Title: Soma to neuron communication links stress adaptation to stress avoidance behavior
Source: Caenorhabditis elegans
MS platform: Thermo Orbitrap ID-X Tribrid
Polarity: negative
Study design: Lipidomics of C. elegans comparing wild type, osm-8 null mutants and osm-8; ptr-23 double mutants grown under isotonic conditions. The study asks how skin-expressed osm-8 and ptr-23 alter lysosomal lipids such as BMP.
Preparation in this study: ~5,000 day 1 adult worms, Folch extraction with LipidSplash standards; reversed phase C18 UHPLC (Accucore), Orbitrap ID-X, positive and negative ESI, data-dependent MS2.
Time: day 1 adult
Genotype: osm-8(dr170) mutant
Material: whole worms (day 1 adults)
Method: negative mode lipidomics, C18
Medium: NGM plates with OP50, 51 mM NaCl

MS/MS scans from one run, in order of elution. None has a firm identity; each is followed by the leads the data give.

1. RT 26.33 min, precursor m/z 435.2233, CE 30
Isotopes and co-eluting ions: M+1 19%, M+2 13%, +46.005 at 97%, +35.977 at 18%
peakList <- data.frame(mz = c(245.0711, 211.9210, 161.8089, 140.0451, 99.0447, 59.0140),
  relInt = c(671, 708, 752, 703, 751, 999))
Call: The ion is C20H35O10-. A better scan would help confirm this. Much of the strong signal is not assigned to this ion.

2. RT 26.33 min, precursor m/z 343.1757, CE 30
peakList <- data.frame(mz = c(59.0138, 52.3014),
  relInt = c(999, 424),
  ann = c("C2H3O2-", NA))
Call: The ion is C17H27O7-. A better scan would help confirm this. Estimated probability 0.93. The spectrum may be mixed.

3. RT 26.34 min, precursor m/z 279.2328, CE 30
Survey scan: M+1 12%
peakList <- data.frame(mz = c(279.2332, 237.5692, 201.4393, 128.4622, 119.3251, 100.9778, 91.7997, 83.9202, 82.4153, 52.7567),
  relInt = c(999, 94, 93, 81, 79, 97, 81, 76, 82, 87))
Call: The ion is C18H31O2-. A better scan would help confirm this.

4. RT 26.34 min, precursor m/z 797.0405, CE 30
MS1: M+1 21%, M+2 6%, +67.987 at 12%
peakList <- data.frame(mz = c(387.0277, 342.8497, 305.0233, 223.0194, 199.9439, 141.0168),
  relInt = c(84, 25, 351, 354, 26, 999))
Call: Reads as salt cluster ion (C20H30O20Na9-). Estimated probability 0.82.

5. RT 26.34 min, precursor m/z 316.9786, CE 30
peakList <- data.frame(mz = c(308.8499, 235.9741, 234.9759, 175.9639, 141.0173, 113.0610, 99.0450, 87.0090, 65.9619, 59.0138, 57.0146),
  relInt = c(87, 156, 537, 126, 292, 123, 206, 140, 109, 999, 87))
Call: Reads as salt cluster ion (C2H11O9Na6-). Estimated probability 0.93. The spectrum may be mixed.

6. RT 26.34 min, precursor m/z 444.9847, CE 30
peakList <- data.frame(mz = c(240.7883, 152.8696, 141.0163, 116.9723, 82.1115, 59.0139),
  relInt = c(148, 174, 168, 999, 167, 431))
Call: Likely inorganic or metal-containing ion. A better scan would help confirm this. Estimated probability 0.78. The spectrum may be mixed.

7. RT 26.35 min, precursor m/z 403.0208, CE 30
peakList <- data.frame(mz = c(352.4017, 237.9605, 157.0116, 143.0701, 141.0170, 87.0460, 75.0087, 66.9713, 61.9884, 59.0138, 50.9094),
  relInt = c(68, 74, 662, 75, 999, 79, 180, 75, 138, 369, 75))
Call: No confident match or formula. The spectrum may be mixed.

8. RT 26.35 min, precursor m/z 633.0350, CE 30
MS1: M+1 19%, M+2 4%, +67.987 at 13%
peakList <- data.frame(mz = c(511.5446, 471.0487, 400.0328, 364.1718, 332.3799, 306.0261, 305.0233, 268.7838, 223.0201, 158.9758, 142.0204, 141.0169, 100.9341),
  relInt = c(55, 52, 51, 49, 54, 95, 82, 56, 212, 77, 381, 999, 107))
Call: Reads as salt cluster ion (C16H24O16Na7-). Estimated probability 0.53.

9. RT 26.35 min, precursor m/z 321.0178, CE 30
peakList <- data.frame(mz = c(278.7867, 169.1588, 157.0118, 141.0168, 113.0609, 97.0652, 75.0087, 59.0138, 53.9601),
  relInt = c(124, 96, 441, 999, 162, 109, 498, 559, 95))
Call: Not annotated. The spectrum may be mixed.

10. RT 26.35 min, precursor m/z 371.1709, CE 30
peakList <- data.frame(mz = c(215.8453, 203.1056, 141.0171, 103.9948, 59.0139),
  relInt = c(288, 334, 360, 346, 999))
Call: Tentative composition C18H27O8-. A better scan would help confirm this. Much of the strong signal is not assigned to this ion. The spectrum may be mixed.

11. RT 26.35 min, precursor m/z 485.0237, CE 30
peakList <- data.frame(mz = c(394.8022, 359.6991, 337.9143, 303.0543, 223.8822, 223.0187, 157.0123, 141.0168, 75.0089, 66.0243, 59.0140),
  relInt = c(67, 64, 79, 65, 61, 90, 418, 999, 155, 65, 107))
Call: Unassigned. The spectrum may be mixed.

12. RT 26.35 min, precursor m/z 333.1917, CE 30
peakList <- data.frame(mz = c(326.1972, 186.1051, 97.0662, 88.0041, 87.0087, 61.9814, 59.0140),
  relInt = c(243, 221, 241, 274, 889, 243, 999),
  ann = c(NA, "C13H14O-•", "C6H9O-", NA, "C3H3O3-", NA, "C2H3O2-"))
Call: Tentative composition C16H29O7-. A better scan would help confirm this. Estimated probability 0.78. The spectrum may be mixed.

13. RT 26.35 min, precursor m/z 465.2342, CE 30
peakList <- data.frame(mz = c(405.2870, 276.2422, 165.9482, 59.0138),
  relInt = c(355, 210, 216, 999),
  ann = c(NA, NA, NA, "C2H3O2-"))
Call: Tentative composition C21H37O11-. A better scan would help confirm this. Estimated probability 0.80. The spectrum may be mixed.

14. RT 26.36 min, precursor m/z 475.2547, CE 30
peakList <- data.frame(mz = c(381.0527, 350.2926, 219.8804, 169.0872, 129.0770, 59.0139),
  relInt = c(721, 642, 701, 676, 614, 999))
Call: Tentative composition C23H39O10-. Another ion of the same compound would help confirm this. The spectrum may be mixed.

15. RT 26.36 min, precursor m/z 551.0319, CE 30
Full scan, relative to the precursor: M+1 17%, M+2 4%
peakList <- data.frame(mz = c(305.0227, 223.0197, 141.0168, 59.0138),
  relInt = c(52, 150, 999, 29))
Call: Reads as salt cluster ion (C14H21O14Na6-). Estimated probability 0.94.

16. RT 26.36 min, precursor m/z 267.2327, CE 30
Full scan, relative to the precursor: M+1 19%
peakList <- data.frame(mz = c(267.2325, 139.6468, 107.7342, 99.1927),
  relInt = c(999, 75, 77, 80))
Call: Tentative composition C17H31O2-. A better scan would help confirm this.

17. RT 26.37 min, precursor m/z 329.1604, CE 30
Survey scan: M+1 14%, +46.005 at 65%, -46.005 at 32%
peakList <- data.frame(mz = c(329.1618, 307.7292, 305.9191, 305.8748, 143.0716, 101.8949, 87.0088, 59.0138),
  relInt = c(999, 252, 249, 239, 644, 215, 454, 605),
  ann = c("C16H25O7- (precursor)", NA, NA, NA, "C7H11O3-", NA, "C3H3O3-", "C2H3O2-"))
Call: Tentative composition C16H25O7-. A better scan would help confirm this. Estimated probability 0.88.

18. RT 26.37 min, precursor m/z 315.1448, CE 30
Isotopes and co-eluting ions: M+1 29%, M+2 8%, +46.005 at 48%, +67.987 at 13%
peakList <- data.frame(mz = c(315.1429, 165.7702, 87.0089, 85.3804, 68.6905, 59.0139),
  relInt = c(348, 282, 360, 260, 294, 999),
  ann = c("C15H23O7- (precursor)", NA, "C3H3O3-", NA, NA, "C2H3O2-"))
Call: Tentative composition C15H23O7-. Estimated probability 0.68.

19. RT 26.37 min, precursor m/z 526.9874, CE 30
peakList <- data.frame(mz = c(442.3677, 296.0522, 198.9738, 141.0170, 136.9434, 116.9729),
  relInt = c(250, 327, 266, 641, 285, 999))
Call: Likely inorganic or metal-containing ion. Estimated probability 0.80. The spectrum may be mixed.

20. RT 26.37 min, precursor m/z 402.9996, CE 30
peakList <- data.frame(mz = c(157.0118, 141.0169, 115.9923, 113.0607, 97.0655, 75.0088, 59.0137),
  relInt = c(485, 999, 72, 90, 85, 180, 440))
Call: Reads as salt cluster ion (C10H15O10Na3K-). Estimated probability 0.96. The spectrum may be mixed.

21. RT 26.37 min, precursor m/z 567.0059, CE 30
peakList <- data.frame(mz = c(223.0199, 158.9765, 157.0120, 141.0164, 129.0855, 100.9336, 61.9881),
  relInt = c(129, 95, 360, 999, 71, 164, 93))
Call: Reads as salt cluster ion (C14H21O14Na5K-). Estimated probability 0.59. The spectrum may be mixed.

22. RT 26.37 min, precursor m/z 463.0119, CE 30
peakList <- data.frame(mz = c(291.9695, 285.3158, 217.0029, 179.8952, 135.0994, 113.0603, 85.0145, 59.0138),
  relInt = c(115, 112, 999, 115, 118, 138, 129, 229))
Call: No annotation. The spectrum may be mixed.

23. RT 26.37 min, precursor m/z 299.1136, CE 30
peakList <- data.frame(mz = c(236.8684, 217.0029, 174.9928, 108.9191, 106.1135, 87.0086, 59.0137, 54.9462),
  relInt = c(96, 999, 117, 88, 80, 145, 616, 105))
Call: Tentative composition C14H19O7-. Another ion of the same compound would help confirm this. Much of the strong signal is not assigned to this ion. The spectrum may be mixed.

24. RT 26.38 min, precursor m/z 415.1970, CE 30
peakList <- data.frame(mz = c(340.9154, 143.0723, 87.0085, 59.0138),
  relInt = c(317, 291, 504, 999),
  ann = c(NA, "C7H11O3-", "C3H3O3-", "C2H3O2-"))
Call: Tentative composition C20H31O9-. Estimated probability 0.71. The spectrum may be mixed.

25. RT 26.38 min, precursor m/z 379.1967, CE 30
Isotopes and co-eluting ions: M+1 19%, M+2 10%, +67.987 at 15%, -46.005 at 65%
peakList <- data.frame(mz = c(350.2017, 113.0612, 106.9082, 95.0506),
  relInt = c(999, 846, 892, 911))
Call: Tentative composition C17H31O9-. Much of the strong signal is not assigned to this ion.

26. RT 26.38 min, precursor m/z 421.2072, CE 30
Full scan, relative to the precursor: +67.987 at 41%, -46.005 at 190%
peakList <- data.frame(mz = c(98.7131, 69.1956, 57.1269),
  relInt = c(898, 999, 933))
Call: The ion is C19H33O10-. Another ion of the same compound would help confirm this. Much of the strong signal is not assigned to this ion.

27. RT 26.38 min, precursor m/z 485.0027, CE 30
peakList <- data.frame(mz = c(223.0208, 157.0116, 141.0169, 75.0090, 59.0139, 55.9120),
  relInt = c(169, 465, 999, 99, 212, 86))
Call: Reads as salt cluster ion (C10H18O14PNa4-). Estimated probability 0.55.

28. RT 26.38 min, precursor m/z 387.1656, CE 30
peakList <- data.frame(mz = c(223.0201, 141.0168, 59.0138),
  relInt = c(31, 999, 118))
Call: The ion is C18H27O9-. Another ion of the same compound would help confirm this. Much of the strong signal is not assigned to this ion. The spectrum may be mixed.

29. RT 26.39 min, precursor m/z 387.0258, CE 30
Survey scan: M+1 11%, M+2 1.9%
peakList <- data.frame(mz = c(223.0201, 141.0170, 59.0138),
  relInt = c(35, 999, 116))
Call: Reads as salt cluster ion (C10H15O10Na4-). Estimated probability 0.86.
